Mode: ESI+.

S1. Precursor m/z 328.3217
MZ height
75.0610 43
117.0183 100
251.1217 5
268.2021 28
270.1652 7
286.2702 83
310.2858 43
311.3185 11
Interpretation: The ion is C20H42NO2+. Some main peaks are unassigned, so the spectrum may be mixed. tR 31.0 min.

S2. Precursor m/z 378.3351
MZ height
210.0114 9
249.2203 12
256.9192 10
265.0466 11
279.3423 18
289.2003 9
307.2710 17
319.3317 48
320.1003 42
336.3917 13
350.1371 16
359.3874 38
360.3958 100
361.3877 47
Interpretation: The ion is C22H45NNaO2+. This ion alone may not settle the call. Some main peaks are unassigned, so the spectrum may be mixed. tR 31.0 min.

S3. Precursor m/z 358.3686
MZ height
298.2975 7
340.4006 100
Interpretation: The ion is C22H48NO2+. tR 31.0 min.

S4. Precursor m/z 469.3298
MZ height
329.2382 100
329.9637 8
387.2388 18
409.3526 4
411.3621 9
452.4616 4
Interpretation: Ion formula probably C28H46NaO4+. This scan alone may not settle the call. Some main peaks are unassigned, so the spectrum may be mixed. tR 31.0 min.

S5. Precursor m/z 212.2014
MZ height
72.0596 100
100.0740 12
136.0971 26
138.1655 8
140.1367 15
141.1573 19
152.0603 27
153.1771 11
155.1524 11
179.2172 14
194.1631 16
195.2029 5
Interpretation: Ion formula probably C13H26NO+. Some main peaks are unassigned, so the spectrum may be mixed. tR 31.1 min.

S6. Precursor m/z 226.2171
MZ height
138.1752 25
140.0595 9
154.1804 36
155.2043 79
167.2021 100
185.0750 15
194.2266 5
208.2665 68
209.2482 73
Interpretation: Ion formula probably C14H28NO+. This scan alone may not settle the call. Some main peaks are unassigned, so the spectrum may be mixed. tR 31.1 min.

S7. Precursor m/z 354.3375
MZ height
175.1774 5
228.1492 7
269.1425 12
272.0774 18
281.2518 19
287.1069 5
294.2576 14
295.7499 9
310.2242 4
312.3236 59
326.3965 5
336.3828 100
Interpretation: Ion formula probably C22H44NO2+. Some main peaks are unassigned, so the spectrum may be mixed. tR 31.1 min.

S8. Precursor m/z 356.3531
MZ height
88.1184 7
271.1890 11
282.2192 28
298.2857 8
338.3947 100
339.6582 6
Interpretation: The ion is C22H46NO2+. Some main peaks are unassigned, so the spectrum may be mixed. tR 31.2 min.

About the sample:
Source: Homo sapiens
Instrument: LTQ Orbitrap Velos
Preparation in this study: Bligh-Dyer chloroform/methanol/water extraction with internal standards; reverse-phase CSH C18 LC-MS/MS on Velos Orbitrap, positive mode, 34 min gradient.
Treatment: viral protein NSP1 plasmid
Material: cells
Time: 48 h
Strain: HEK293T
Project: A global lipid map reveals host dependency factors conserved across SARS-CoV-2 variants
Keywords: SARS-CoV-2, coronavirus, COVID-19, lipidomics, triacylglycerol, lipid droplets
